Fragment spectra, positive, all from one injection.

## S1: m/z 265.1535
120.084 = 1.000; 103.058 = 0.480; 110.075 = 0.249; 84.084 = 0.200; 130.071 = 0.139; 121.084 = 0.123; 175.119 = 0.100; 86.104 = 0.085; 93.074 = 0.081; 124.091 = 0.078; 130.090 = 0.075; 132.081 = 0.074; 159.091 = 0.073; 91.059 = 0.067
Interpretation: C14H21N2O3+; most likely C14H20N2O3 as [M+H]+. No structure assigned. Some main peaks are unassigned, so the spectrum may be mixed. Observed at 2.7 min.

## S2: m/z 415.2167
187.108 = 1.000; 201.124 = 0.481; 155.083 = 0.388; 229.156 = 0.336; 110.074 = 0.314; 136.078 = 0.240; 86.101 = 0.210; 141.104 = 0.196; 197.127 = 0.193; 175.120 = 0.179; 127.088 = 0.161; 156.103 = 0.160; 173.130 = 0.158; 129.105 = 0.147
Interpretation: By mass alone: 156.103 C8H14NO2+. Observed at 2.8 min.

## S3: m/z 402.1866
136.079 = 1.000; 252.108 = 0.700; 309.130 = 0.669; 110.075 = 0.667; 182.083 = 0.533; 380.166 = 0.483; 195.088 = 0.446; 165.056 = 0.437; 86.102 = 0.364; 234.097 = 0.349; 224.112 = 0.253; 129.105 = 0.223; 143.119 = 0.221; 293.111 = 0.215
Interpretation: By mass alone: 143.119 C7H15N2O+. Observed at 2.8 min.

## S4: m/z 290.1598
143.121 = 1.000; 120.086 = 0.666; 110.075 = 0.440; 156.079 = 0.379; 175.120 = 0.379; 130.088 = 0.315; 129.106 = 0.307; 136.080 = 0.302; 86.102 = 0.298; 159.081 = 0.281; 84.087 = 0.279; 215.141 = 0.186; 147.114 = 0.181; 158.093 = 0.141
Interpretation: By mass alone: 158.093 C6H12N3O2+. Observed at 2.8 min.

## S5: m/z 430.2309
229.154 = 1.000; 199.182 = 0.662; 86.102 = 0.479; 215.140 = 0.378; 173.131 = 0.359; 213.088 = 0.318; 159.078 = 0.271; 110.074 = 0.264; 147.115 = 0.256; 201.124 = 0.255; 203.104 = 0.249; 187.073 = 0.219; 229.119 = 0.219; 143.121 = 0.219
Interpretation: No annotation. Observed at 2.8 min.

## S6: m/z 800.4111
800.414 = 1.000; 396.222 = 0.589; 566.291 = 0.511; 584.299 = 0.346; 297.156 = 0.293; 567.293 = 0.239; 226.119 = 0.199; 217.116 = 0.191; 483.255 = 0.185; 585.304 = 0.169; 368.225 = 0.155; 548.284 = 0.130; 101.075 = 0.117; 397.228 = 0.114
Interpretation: Ion formula probably C34H58N9O13+. Estimated probability 0.69. Observed at 2.8 min.
Peaks: m/z 226.119 C10H16N3O3+ | m/z 800.414 precursor

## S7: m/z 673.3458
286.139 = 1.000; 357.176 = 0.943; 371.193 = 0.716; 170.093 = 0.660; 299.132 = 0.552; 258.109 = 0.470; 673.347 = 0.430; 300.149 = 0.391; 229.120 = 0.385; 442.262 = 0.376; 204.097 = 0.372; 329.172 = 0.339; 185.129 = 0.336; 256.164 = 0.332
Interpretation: C28H49N8O11+; most likely C28H48N8O11 as [M+H]+. No structure assigned. A better scan would help confirm this. Estimated probability 0.78. Observed at 2.8 min.
Peaks: m/z 170.093 C7H12N3O2+ | m/z 185.129 C9H17N2O2+ | m/z 256.164 C10H20N6O2+• | m/z 258.109 C10H16N3O5+ | m/z 300.149 C17H20N2O3+• | m/z 673.347 precursor

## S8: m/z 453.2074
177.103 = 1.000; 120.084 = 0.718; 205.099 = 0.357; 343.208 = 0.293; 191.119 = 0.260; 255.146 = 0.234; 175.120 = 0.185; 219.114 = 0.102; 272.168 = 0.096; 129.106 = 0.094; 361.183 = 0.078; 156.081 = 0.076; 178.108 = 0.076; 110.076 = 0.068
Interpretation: By mass alone: 156.081 C11H10N+. Observed at 2.8 min.

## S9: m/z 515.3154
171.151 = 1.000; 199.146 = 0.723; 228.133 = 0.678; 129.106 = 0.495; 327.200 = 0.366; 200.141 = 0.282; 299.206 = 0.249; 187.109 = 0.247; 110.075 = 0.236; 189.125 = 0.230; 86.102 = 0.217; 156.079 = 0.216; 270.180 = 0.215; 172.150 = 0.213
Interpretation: C23H43N6O7+; most likely C23H42N6O7 as [M+H]+. No structure assigned. Estimated probability 0.88. Observed at 2.8 min.
Peaks: m/z 171.151 C9H19N2O+ | m/z 187.109 C8H15N2O3+ | m/z 189.125 C8H17N2O3+ | m/z 199.146 C10H19N2O2+ | m/z 200.141 C9H18N3O2+ | m/z 228.133 C8H16N6O2+• | m/z 270.180 C11H22N6O2+• | m/z 299.206 C9H27N6O5+ | m/z 327.200 C10H27N6O6+ (C13H16O lost)
Ranked candidates for C23H42N6O7 [M+H]+: CC(NC(=O)C(NC(=O)CNC(=O)C(C)NC(=O)C(NC(=O)C(N)C(C)C)C(C)C)C(C)C)C(=O)O (in silico): 17% | something else: 83%

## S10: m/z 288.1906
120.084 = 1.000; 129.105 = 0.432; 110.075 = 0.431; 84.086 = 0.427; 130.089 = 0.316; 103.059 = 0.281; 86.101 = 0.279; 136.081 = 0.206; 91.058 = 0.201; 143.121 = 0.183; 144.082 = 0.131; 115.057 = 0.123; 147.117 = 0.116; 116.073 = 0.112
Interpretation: Unknown. Observed at 2.9 min.

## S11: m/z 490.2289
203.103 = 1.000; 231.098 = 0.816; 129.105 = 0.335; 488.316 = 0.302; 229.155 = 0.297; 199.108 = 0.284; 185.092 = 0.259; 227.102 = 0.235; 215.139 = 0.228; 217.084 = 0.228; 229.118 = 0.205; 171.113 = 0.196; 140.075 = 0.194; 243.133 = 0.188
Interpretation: Unassigned. Observed at 2.9 min.

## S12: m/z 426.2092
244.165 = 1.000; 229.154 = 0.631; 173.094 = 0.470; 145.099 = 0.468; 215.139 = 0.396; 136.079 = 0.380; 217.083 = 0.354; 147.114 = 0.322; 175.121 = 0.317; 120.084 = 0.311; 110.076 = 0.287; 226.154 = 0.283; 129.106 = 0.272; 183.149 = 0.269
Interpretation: Unknown. Observed at 2.9 min.

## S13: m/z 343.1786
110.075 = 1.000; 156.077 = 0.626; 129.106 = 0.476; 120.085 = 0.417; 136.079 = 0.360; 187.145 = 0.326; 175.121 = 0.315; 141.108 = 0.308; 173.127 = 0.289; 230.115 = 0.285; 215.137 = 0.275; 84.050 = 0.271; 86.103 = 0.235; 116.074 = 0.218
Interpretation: By mass alone: 156.077 C6H10N3O2+. Observed at 2.9 min.

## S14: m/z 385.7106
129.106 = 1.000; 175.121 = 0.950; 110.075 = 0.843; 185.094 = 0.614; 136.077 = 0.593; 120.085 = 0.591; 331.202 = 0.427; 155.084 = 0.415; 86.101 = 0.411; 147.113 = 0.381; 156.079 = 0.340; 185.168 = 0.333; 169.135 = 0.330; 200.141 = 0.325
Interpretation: By mass alone: 169.135 C9H17N2O+, 147.113 C6H15N2O2+, 136.077 C8H10NO+. Observed at 2.9 min.

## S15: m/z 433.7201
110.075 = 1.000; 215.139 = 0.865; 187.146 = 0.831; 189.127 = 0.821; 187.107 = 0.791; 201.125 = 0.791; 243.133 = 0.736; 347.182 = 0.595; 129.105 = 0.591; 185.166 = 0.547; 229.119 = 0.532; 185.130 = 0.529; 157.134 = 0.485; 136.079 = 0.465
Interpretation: By mass alone: 157.134 C8H17N2O+. Observed at 2.9 min.

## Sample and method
Organism or sample type: Mus musculus
MS platform: maXis 4G
This injection: extract: methanol-water (7:3); treatment: PLT bile acid gavage; material: ileum
Project: Bile acids gavage experiment
MassIVE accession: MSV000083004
